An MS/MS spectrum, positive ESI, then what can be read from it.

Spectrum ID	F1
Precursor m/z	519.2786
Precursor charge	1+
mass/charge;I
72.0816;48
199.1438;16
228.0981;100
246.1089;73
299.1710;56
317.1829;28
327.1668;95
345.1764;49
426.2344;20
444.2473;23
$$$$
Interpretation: Losses from the precursor: C2H5NO2 to 444.2473. Fragments with one fitting formula: 72.0816 C4H10N+. tR 158 s.

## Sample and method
Source given for the study: Viridiplantae
Acquired on: Orbitrap Fusion
Setting: botanical garden, adult live plants
Title: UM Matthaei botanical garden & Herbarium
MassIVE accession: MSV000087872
